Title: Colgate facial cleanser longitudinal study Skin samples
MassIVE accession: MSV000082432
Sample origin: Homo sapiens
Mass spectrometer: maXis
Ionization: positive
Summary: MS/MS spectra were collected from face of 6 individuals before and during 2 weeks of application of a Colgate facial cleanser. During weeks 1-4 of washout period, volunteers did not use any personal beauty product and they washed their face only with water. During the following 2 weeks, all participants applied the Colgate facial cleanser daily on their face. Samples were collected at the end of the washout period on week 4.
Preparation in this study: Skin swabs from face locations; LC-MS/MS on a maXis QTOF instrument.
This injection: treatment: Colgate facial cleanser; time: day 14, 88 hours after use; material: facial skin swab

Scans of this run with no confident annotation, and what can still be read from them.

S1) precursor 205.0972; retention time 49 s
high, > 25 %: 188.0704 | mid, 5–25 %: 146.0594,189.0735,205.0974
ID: [M+H]+ of C11H12N2O2, probably Tryptophan, NC(Cc1c[nH]c2ccccc12)C(=O)O.
Peak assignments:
  m/z 146.0594 C9H8NO+ (loss of C2H5NO)
  m/z 188.0704 C11H10NO2+ (loss of NH3)
  m/z 205.0974 precursor
Structure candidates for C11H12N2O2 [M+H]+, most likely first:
  Tryptophan, NC(Cc1c[nH]c2ccccc12)C(=O)O 0.78
  not listed 0.22

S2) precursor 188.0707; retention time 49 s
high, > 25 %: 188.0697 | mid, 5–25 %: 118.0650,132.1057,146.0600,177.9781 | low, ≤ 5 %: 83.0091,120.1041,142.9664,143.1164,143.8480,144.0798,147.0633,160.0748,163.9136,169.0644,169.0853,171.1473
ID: Ion formula C11H10NO2+; adduct and structure open.

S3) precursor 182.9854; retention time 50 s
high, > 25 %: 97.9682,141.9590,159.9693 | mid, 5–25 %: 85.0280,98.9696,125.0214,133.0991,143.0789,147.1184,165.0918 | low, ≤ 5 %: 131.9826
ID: Likely inorganic or metal-containing ion.

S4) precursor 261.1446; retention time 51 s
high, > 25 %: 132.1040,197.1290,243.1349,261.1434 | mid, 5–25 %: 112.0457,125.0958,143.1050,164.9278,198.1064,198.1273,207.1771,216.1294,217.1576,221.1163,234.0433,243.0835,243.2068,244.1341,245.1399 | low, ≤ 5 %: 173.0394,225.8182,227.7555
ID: [M+H]+ of C11H20N2O5; a weak lead is gamma-Glutamylleucine, CC(C)CC(NC(=O)CCC(N)C(=O)O)C(=O)O or something close to it.

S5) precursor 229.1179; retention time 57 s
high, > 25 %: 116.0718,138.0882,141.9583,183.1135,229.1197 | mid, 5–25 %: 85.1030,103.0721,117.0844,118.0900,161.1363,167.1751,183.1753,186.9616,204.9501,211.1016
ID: Ion C10H17N2O4+, likely [M+H]+ of C10H16N2O4; structure open.

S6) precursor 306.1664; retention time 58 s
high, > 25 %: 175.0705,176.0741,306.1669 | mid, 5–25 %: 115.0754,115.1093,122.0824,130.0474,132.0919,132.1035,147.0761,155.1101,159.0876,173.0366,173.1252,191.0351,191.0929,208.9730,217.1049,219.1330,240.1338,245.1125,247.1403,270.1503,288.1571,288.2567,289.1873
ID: Ion C12H24N3O6+, likely [M+H]+ of C12H23N3O6; structure open. This scan alone may not settle the call.
Peak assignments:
  m/z 115.0754 C6H11O2+
  m/z 147.0761 C5H11N2O3+
  m/z 175.0705 C6H11N2O4+
  m/z 219.1330 C9H19N2O4+ (loss of C3H5NO2)
  m/z 240.1338 C11H18N3O3+ (loss of CH6O3)
  m/z 245.1125 C10H17N2O5+ (loss of C2H7NO)
  m/z 288.1571 C12H22N3O5+ (loss of H2O)
  m/z 306.1669 precursor
Structure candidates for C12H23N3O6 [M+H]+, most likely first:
  Ser-Ser-Leu, CC(C)CC(NC(=O)C(CO)NC(=O)C(N)CO)C(=O)O 0.14
  Ser-Ser-Ile, CCC(C)C(NC(=O)C(CO)NC(=O)C(N)CO)C(=O)O 0.11
  not listed 0.75

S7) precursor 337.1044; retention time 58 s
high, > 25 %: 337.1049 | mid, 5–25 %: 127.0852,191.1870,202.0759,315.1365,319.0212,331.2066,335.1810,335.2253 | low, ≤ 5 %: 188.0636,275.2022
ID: Ion formula probably C18H18NaO5+. This ion alone may not settle the call.

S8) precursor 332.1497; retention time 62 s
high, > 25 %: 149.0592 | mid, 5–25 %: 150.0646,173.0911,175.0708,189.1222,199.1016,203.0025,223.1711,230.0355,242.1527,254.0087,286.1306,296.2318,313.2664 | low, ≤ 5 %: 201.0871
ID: Ion formula probably C18H22NO5+.
Peak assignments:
  m/z 149.0592 C9H9O2+
  m/z 242.1527 C16H20NO+ (loss of C2H2O4)

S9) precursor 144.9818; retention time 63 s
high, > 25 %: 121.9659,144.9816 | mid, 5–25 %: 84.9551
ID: Ion formula probably C5H2N2NaS+. This scan alone may not settle the call.

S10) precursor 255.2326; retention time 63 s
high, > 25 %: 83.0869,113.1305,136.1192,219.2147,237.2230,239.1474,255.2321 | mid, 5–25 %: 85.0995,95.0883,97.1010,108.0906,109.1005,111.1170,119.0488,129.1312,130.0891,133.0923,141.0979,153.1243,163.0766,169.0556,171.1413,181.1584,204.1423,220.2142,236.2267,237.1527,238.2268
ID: Ion formula probably C16H31O2+. Some main peaks are unassigned, so the spectrum may be mixed.

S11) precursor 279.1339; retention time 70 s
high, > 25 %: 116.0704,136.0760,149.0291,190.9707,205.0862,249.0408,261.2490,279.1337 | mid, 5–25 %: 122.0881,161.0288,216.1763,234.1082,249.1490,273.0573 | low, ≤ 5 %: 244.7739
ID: Ion formula probably C14H19N2O4+. This scan alone may not settle the call.

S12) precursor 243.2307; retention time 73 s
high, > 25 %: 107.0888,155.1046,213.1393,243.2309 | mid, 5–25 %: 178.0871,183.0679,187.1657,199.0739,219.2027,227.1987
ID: Ion formula probably C15H31O2+. This scan alone may not settle the call. Some main peaks are unassigned, so the spectrum may be mixed.

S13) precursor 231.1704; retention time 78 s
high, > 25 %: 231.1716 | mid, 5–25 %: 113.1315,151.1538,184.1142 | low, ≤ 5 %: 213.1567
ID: Ion formula C11H23N2O3+; adduct and structure open. This scan alone may not settle the call.

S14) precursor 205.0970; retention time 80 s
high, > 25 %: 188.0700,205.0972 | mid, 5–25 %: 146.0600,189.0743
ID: [M+H]+ of C11H12N2O2, probably Tryptophan, NC(Cc1c[nH]c2ccccc12)C(=O)O.
Peak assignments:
  m/z 146.0600 C9H8NO+ (loss of C2H5NO)
  m/z 188.0700 C11H10NO2+ (loss of NH3)
  m/z 205.0972 precursor
Structure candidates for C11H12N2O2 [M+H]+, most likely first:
  Tryptophan, NC(Cc1c[nH]c2ccccc12)C(=O)O 0.83
  not listed 0.17

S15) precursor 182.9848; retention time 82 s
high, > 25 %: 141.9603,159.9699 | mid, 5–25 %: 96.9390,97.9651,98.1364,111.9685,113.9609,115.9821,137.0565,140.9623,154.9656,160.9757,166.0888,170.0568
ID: Likely inorganic or metal-containing ion.

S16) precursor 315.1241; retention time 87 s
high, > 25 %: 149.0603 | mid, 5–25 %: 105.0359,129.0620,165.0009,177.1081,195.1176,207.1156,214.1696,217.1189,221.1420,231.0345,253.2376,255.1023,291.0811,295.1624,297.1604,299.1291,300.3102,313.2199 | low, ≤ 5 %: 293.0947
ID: Tentatively Diethylene glycol dibenzoate, O=C(OCCOCCOC(=O)c1ccccc1)c1ccccc1 (C18H18O5, [M+H]+).

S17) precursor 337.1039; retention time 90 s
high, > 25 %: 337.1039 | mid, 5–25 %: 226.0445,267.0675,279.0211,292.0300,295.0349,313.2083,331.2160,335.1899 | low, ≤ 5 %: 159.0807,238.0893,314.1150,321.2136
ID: Ion formula probably C18H18NaO5+. This ion alone may not settle the call.

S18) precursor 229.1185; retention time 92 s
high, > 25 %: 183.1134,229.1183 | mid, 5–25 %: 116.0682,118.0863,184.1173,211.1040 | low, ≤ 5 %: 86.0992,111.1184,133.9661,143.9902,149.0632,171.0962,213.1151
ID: Ion C10H17N2O4+, likely [M+H]+ of C10H16N2O4; structure open. This scan alone may not settle the call.
Peak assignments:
  m/z 118.0863 C5H12NO2+
  m/z 183.1134 C9H15N2O2+ (loss of CH2O2)
  m/z 229.1183 precursor
Structure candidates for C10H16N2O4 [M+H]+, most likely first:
  Pyroglutamylvaline, CC(C)C(NC(=O)C1CCC(=O)N1)C(=O)O 0.24
  not listed 0.76

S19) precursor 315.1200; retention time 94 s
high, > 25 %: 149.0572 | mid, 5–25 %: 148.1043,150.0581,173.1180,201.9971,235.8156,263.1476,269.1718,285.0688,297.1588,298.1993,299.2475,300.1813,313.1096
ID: Ion formula probably C18H19O5+. This scan alone may not settle the call. Some main peaks are unassigned, so the spectrum may be mixed.
